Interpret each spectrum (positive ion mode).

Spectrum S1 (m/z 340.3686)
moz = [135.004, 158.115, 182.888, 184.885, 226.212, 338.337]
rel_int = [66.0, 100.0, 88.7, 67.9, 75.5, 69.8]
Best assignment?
Ion formula probably C21H46N3+. Eluted at 635 s.

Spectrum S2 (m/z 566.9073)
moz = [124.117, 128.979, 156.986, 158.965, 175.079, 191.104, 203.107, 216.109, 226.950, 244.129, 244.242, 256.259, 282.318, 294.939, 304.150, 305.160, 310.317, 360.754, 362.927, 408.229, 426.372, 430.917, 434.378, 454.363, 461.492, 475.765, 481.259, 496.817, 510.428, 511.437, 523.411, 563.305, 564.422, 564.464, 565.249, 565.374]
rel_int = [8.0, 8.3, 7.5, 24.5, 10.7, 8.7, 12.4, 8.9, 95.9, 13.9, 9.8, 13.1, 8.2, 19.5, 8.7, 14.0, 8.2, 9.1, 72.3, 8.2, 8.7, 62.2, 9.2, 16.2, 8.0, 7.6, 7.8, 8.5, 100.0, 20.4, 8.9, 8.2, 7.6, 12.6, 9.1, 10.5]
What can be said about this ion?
Reads as inorganic or metal-containing ion. This scan alone may not settle the call. Eluted at 677 s.

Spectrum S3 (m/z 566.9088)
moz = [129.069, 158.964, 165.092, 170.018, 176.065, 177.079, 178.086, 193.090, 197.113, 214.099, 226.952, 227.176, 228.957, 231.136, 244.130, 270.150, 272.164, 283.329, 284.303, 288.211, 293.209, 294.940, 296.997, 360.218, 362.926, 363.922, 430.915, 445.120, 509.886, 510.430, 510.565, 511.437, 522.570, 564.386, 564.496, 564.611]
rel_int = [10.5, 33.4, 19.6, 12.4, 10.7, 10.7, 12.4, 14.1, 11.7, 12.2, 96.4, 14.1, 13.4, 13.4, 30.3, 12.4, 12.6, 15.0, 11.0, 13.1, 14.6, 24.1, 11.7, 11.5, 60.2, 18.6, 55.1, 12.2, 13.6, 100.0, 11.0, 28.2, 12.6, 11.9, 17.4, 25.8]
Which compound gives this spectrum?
Reads as inorganic or metal-containing ion. This scan alone may not settle the call. Eluted at 678 s.

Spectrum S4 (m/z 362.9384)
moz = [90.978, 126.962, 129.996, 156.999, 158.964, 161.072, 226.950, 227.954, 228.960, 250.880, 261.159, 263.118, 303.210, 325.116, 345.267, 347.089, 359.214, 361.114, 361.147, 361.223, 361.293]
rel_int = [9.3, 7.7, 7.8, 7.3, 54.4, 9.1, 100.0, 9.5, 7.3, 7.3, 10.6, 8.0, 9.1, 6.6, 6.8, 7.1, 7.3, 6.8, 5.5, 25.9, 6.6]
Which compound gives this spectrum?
Reads as inorganic or metal-containing ion. This scan alone may not settle the call. Eluted at 685 s.

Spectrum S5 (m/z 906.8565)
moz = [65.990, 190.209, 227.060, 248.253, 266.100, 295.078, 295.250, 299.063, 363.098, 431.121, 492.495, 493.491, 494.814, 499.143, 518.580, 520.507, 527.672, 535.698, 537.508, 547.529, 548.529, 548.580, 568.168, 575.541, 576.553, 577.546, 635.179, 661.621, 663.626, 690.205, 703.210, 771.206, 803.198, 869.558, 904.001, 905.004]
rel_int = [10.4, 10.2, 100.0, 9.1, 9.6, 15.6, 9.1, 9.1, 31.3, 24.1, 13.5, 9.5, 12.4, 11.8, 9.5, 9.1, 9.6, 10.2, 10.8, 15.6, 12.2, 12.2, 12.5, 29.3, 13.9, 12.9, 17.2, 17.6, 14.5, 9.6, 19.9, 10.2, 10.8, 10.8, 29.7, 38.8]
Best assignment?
Ion formula probably C57H112NO6+. This scan alone may not settle the call. Some main peaks are unassigned, so the spectrum may be mixed. Eluted at 714 s.

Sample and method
Source: Cyanobacteria
MS platform: maXis
Preparation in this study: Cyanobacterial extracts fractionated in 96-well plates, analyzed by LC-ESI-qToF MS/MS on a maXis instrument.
Method: LC-ESI-qToF MS/MS, maXis
Project: Cyanobacteria
